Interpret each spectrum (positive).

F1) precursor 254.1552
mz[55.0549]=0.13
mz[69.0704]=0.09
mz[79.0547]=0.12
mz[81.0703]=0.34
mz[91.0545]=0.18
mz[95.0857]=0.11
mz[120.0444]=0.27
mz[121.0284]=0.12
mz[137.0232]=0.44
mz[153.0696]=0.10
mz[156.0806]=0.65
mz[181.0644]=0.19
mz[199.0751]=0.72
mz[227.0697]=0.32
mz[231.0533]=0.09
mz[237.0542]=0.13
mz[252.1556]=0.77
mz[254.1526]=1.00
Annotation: By mass alone: 156.0806 C11H10N+, 95.0857 C7H11+, 91.0545 C7H7+, 81.0703 C6H9+, 79.0547 C6H7+, 69.0704 C5H9+, 55.0549 C4H7+. Often a marker: 91.0545 (benzyl or tropylium); isomers are possible. No confident formula. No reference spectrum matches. Eluted at 2.3 min.

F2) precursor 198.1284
mz[55.0549]=0.04
mz[67.0548]=0.04
mz[74.0969]=0.03
mz[81.0703]=0.05 <C6H9+>
mz[91.0545]=1.00 <C7H7+>
mz[92.0578]=0.06
mz[93.0701]=0.04
mz[95.0494]=0.04
mz[95.0858]=0.03
mz[107.0856]=0.04
mz[128.9506]=0.04
mz[133.1010]=0.04
mz[140.0466]=0.08
mz[156.0806]=0.10 <C11H10N+ (C3H6 lost)>
mz[179.1058]=0.04
mz[181.1003]=0.05
mz[182.1536]=0.05
mz[198.1270]=0.12 <C14H16N+ precursor>
Annotation: Ion formula probably C14H16N+. This scan alone may not settle the call. Eluted at 2.4 min.

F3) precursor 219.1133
mz[55.0549]=0.04
mz[87.0556]=1.00 <C3H7N2O+>
mz[91.0545]=0.07 <C7H7+>
mz[103.0544]=0.04 <C8H7+>
mz[105.0700]=0.42 <C8H9+>
mz[115.0492]=0.06
mz[117.0697]=0.04 <C9H9+>
mz[120.0809]=0.05 <C8H10N+ (C4H5NO2 lost)>
mz[131.0491]=0.07 <C9H7O+ (C3H8N2O lost)>
mz[133.0645]=0.05 <C9H9O+ (C3H6N2O lost)>
mz[172.9521]=0.06
mz[174.0912]=0.11 <C11H12NO+ (CH3NO lost)>
mz[175.0863]=0.82 <C10H11N2O+ (C2H4O lost)>
mz[176.0901]=0.08
mz[184.0739]=0.05
mz[201.1027]=0.08 <C12H13N2O+ (H2O lost)>
mz[203.1096]=0.04
mz[219.1144]=0.10 <C12H15N2O2+ precursor>
Annotation: Ion C12H15N2O2+, likely [M+H]+ of C12H14N2O2; structure open. Eluted at 2.4 min.

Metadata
Organism: Mus musculus
Instrument: Q Exactive Plus
Study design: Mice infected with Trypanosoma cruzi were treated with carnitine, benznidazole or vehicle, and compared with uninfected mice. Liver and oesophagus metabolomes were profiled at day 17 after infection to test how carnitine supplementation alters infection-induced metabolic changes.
Material: oesophagus
Method: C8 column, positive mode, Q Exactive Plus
Treatment: infected, vehicle (water)
Strain: C3H/HeJ
Time: 17 days after infection
Health: acute Chagas disease
Data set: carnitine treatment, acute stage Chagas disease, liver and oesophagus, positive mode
